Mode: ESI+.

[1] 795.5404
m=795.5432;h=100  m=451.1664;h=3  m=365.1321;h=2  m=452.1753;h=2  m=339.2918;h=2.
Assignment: Tentative composition C39H80NaO14+. Another ion of the same compound would help confirm this. Elutes at 6.6 min.

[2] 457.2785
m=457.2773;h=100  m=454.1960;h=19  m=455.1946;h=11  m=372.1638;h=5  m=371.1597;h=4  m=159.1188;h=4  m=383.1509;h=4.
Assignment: Tentative composition C22H42NaO8+. A better scan would help confirm this. Elutes at 6.7 min.

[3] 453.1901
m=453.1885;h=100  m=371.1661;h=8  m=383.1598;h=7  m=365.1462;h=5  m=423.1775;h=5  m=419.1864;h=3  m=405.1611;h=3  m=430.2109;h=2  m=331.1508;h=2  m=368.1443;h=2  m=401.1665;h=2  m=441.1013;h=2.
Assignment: Tentative composition C24H30NaO7+. A better scan would help confirm this. Elutes at 6.7 min.

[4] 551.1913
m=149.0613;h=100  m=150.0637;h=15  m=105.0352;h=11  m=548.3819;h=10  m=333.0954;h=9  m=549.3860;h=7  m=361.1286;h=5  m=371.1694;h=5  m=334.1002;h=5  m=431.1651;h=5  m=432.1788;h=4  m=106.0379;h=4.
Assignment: Likely formula C30H30O10 ([M+H]+, ion C30H31O10+). Elutes at 6.8 min.
Chance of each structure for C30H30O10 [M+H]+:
O=C(OCCOCCOC(=O)c1ccccc1C(=O)OCCOCCOC(=O)c1ccccc1)c1ccccc1 (in silico), p=0.19
none of these, p=0.81
Fragment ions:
105.0352 = C7H5O+
149.0613 = C9H9O2+
333.0954 = C17H17O7+
361.1286 = C19H21O7+

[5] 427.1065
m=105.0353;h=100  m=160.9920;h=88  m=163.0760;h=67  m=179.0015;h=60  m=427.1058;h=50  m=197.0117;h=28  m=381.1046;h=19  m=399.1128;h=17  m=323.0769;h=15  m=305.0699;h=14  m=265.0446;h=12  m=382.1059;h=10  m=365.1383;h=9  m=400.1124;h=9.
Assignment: Precursor loses CO to 399.1128. Formula candidates: C22H20ClN2O5+ (score 0.14, explains 93%). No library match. Elutes at 6.8 min.

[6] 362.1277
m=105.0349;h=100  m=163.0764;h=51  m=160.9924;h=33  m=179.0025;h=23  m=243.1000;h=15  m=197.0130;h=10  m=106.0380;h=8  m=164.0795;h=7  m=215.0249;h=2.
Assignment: No formula scored well. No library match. Elutes at 6.8 min.

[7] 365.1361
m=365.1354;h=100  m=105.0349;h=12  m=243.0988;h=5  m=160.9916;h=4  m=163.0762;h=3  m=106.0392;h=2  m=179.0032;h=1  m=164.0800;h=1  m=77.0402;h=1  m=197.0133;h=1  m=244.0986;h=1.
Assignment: Tentatively Di(propylene glycol) dibenzoate, CC(COCC(C)OC(=O)c1ccccc1)OC(=O)c1ccccc1 (C20H22O5, [M+Na]+). Likely class: Benzene and substituted derivatives. Elutes at 6.8 min.
Chance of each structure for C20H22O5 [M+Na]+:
Di(propylene glycol) dibenzoate, CC(COCC(C)OC(=O)c1ccccc1)OC(=O)c1ccccc1, p=0.54
2-(2-benzoyloxypropoxy)propyl benzoate, CC(COC(=O)c1ccccc1)OCC(C)OC(=O)c1ccccc1, p=0.16
2-(1-benzoyloxypropan-2-yloxy)propyl benzoate, CC(COC(=O)c1ccccc1)OC(C)COC(=O)c1ccccc1, p=0.07
none of these, p=0.23
Fragment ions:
77.0402 = C6H5+
105.0349 = C7H5O+
163.0762 = C10H11O2+
243.0988 = C13H16NaO3+
365.1354 = C20H22NaO5+ (precursor)

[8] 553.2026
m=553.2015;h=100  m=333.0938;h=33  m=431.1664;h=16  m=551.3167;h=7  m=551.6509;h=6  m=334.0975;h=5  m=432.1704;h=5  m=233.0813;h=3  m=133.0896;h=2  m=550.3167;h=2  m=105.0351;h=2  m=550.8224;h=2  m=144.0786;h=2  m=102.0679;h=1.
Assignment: Tentative composition C28H34NaO10+. A better scan would help confirm this. Elutes at 6.8 min.
Chance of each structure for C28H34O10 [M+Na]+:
bis[2-(2-benzoyloxyethoxy)ethyl] hexanedioate, O=C(CCCCC(=O)OCCOCCOC(=O)c1ccccc1)OCCOCCOC(=O)c1ccccc1, p=0.22
none of these, p=0.78
Fragment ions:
105.0351 = C7H5O+
553.2015 = C28H34NaO10+ (precursor)

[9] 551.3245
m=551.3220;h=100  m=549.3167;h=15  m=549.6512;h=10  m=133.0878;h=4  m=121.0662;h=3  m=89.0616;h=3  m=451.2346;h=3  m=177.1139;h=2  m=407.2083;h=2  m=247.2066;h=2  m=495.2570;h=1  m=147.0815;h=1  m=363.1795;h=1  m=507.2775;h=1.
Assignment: By mass alone: 89.0616 C4H9O2+. Possible markers: 89.0616 (polyethylene glycol unit). No formula scored well. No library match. Elutes at 6.9 min.

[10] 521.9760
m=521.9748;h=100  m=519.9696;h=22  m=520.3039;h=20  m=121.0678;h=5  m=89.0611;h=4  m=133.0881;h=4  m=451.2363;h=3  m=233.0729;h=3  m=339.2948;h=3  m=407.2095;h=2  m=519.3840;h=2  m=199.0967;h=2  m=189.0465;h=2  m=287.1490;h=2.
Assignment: By mass alone: 89.0611 C4H9O2+. Possible markers: 89.0611 (polyethylene glycol unit). No formula scored well. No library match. Elutes at 7.0 min.

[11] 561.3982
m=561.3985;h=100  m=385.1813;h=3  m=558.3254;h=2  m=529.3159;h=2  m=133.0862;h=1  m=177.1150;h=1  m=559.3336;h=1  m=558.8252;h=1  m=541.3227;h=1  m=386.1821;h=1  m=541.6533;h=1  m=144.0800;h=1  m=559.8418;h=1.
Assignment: Tentative composition C28H58NaO9+. Elutes at 7.2 min.

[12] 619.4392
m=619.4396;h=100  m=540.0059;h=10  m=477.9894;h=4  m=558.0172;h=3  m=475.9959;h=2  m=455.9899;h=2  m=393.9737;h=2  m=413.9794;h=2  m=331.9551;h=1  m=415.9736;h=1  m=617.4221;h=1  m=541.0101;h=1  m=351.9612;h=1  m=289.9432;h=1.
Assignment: Tentative composition C31H64NaO10+. Another ion of the same compound would help confirm this. Elutes at 7.3 min.

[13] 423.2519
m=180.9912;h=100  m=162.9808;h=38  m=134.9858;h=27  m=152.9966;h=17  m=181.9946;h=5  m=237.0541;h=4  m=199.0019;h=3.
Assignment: Tentatively dibutyl 2-dibutoxyphosphorylbutanedioate, CCCCOC(=O)CC(C(=O)OCCCC)P(=O)(OCCCC)OCCCC (C20H39O7P, [M+H]+). Likely class: Organic phosphonic acids and derivatives. Elutes at 7.5 min.
Chance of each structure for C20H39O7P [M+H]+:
dibutyl 2-dibutoxyphosphorylbutanedioate, CCCCOC(=O)CC(C(=O)OCCCC)P(=O)(OCCCC)OCCCC, p=0.64
none of these, p=0.36
Fragment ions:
134.9858 = C3H4O4P+
152.9966 = C3H6O5P+
162.9808 = C4H4O5P+
180.9912 = C4H6O6P+
237.0541 = C8H14O6P+

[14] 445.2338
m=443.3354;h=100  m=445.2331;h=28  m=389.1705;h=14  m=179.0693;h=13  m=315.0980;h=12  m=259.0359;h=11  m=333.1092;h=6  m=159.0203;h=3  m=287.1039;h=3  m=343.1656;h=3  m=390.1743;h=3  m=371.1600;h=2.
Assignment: Tentative composition C20H39NaO7P+. Elutes at 7.5 min.

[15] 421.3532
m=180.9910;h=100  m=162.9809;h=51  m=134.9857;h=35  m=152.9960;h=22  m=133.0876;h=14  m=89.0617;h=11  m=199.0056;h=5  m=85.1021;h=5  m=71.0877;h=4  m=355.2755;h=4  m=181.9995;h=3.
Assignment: Tentative composition C23H49O6+. Some main peaks are unassigned, so the spectrum may be mixed. Elutes at 7.6 min.

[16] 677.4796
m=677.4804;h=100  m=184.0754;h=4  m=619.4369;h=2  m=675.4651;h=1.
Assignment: Tentative composition C35H70N2O8P+. Elutes at 7.6 min.
Fragment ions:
619.4369 = C33H64O8P+ loss of C2H6N2
677.4804 = C35H70N2O8P+ (precursor)

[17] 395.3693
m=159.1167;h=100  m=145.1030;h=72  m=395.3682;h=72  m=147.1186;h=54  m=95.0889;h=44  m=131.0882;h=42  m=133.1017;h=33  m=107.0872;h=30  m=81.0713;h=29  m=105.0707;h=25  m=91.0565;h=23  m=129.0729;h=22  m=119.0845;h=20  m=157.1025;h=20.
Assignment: Likely formula C29H50O2 ([M+H-2H2O]+, ion C29H47+). Likely class: Steroids and steroid derivatives. A better scan would help confirm this. Elutes at 7.8 min.
Fragment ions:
81.0713 = C6H9+
105.0707 = C8H9+
107.0872 = C8H11+
119.0845 = C9H11+
133.1017 = C10H13+
145.1030 = C11H13+
147.1186 = C11H15+
157.1025 = C12H13+
159.1167 = C12H15+
395.3682 = C29H47+ (precursor)

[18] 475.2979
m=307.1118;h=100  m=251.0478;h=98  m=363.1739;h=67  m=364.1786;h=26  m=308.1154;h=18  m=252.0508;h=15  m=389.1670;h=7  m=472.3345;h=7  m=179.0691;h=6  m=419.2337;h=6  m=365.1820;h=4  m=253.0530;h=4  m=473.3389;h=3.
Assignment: Likely formula C28H43O4P ([M+H]+, ion C28H44O4P+). Likely class: Organic phosphoric acids and derivatives. Elutes at 8.1 min.
Chance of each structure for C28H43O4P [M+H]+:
bis(2,4-ditert-butylphenyl) hydrogen phosphate, CC(C)(C)c1ccc(OP(=O)(O)Oc2ccc(C(C)(C)C)cc2C(C)(C)C)c(C(C)(C)C)c1, p=0.30
bis(2,6-ditert-butylphenyl) hydrogen phosphate, CC(C)(C)c1cccc(C(C)(C)C)c1OP(=O)(O)Oc1c(C(C)(C)C)cccc1C(C)(C)C, p=0.07
CC(C)(C)CC(C)(C)c1ccc(OP(=O)(O)Oc2ccc(C(C)(C)CC(C)(C)C)cc2)cc1, p=0.04
bis(3,5-ditert-butylphenyl) hydrogen phosphate, CC(C)(C)c1cc(OP(=O)(O)Oc2cc(C(C)(C)C)cc(C(C)(C)C)c2)cc(C(C)(C)C)c1, p=0.03
none of these, p=0.56
Fragment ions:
307.1118 = C16H20O4P+
363.1739 = C20H28O4P+
419.2337 = C24H36O4P+ loss of C4H8

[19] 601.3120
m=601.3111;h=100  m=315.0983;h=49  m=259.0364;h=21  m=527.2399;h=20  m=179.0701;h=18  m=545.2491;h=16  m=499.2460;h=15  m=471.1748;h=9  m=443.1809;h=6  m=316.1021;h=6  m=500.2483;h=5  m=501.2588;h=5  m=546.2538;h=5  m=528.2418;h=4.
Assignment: Likely formula C28H51O10P ([M+Na]+, ion C28H51NaO10P+). Elutes at 8.3 min.
Fragment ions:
443.1809 = C19H33NaO8P+
471.1748 = C20H33NaO9P+
527.2399 = C24H41NaO9P+ loss of C4H10O
545.2491 = C24H43NaO10P+ loss of C4H8
601.3111 = C28H51NaO10P+ (precursor)

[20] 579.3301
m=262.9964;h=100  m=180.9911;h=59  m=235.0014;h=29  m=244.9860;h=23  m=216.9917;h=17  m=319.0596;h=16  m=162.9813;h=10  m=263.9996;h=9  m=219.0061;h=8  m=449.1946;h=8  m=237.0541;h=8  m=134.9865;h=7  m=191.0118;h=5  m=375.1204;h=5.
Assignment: Likely formula C28H51O10P ([M+H]+, ion C28H52O10P+). A better scan would help confirm this. Elutes at 8.3 min.
Chance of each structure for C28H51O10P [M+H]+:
CCCCOC(=O)CC(C(=O)OCCCC)P(=O)(OCCCC)C(CC(=O)OCCCC)C(=O)OCCCC (in silico), p=0.13
none of these, p=0.87
Fragment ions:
180.9911 = C4H6O6P+
216.9917 = C7H6O6P+
244.9860 = C8H6O7P+
449.1946 = C20H34O9P+

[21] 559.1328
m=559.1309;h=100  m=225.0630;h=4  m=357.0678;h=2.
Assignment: Likely siloxane background ion. A better scan would help confirm this. Elutes at 8.5 min.

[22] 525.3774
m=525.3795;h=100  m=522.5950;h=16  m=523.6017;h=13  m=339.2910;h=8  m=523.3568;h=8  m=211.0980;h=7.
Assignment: Ion formula C28H54NaO7+; adduct and structure open. A better scan would help confirm this. Elutes at 8.6 min.

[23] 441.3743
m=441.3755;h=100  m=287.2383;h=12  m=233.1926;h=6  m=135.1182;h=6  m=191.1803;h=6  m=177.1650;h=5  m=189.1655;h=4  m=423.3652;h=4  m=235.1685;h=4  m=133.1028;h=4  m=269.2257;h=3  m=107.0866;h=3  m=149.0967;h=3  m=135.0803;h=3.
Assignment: Likely 11-oxo-alpha-amyrin, CC1CCC2(C)CCC3(C)C(=CC(=O)C4C5(C)CCC(O)C(C)(C)C5CCC43C)C2C1C (C30H48O2, [M+H]+). Likely class: Prenol lipids. Elutes at 9.0 min.
Chance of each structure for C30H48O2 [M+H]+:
11-oxo-alpha-amyrin, CC1CCC2(C)CCC3(C)C(=CC(=O)C4C5(C)CCC(O)C(C)(C)C5CCC43C)C2C1C, p=0.70
11-oxo-beta-amyrin, CC1(C)CCC2(C)CCC3(C)C(=CC(=O)C4C5(C)CCC(O)C(C)(C)C5CCC43C)C2C1, p=0.16
none of these, p=0.14
Fragment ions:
107.0866 = C8H11+
133.1028 = C10H13+
135.0803 = C9H11O+
135.1182 = C10H15+
149.0967 = C10H13O+
177.1650 = C13H21+
189.1655 = C14H21+
191.1803 = C14H23+
233.1926 = C16H25O+
235.1685 = C15H23O2+
269.2257 = C20H29+
287.2383 = C20H31O+
423.3652 = C30H47O+ loss of H2O
441.3755 = C30H49O2+ (precursor)

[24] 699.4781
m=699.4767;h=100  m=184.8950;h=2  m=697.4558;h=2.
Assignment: Tentative composition C38H69NO8P+. What was isolated is the M+1 isotope of that ion. Elutes at 9.0 min.

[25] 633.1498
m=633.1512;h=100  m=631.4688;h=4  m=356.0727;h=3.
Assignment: Likely siloxane background ion. A better scan would help confirm this. Elutes at 9.1 min.

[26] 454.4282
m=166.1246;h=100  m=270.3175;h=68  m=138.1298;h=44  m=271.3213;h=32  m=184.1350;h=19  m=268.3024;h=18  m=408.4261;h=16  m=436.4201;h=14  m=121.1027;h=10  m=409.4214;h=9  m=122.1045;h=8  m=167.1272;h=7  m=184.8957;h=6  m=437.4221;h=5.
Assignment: Tentatively 10-(octadecylamino)-10-oxodecanoic acid, CCCCCCCCCCCCCCCCCCNC(=O)CCCCCCCCC(=O)O or a related isomer (C28H55NO3, [M+H]+). Likely class: Fatty Acyls. Elutes at 9.2 min.
Chance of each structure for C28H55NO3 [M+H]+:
10-(octadecylamino)-10-oxodecanoic acid, CCCCCCCCCCCCCCCCCCNC(=O)CCCCCCCCC(=O)O, p=0.68
none of these, p=0.32
Fragment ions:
121.1027 = C9H13+
138.1298 = C9H16N+
166.1246 = C10H16NO+
184.1350 = C10H18NO2+
268.3024 = C18H38N+
270.3175 = C18H40N+
436.4201 = C28H54NO2+ loss of H2O

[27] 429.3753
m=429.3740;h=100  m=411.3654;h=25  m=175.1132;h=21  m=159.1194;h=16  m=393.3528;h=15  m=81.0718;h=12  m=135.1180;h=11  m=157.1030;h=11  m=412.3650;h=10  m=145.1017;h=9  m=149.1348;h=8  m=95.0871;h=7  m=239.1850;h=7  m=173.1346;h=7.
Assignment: Tentatively CCC(CCC(C)C1CCC2C3C(=O)C=C4CC(O)CCC4(C)C3CCC12C)C(C)C or a related isomer (C29H48O2, [M+H]+). Likely class: Steroids and steroid derivatives. Elutes at 9.5 min.
Chance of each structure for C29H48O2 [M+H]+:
CCC(CCC(C)C1CCC2C3C(=O)C=C4CC(O)CCC4(C)C3CCC12C)C(C)C, p=0.35
CCC(CCC(C)C1CCC2C3C(C=O)=C4CC(O)CCC4(C)C3CCC12C)C(C)C, p=0.07
Stigmastane-3,6-dione, CCC(CCC(C)C1CCC2C3CC(=O)C4CC(=O)CCC4(C)C3CCC12C)C(C)C, p=0.05
none of these, p=0.53
Fragment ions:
81.0718 = C6H9+
95.0871 = C7H11+
135.1180 = C10H15+
145.1017 = C11H13+
157.1030 = C12H13+
173.1346 = C13H17+
175.1132 = C12H15O+
393.3528 = C29H45+ loss of 2 H2O
411.3654 = C29H47O+ loss of H2O
429.3740 = C29H49O2+ (precursor)

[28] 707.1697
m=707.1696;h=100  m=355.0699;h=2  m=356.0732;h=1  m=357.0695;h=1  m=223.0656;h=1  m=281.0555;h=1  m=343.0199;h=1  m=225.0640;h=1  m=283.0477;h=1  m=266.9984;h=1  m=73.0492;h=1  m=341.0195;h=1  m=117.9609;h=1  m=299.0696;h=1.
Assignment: Likely siloxane background ion. A better scan would help confirm this. Elutes at 9.6 min.

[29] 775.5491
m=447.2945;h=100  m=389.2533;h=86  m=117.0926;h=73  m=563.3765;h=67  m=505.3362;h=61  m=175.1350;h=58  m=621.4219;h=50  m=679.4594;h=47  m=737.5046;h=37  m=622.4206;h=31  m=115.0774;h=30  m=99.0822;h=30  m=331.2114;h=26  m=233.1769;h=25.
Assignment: By mass alone: 115.0774 C6H11O2+, 99.0822 C6H11O+. No formula scored well. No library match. Elutes at 9.7 min.

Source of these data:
Source: Homo sapiens
MS platform: maXis
Preparation in this study: Swabs extracted in 90% ethanol; samples injected in 50% MeOH with 1 uM sulfadimethoxine; C18 reversed-phase UHPLC on a Bruker maXis Impact, positive mode MS/MS.
Treatment: after probiotic supplement
Material: vaginal swab
Clinical group: pregnant
Method: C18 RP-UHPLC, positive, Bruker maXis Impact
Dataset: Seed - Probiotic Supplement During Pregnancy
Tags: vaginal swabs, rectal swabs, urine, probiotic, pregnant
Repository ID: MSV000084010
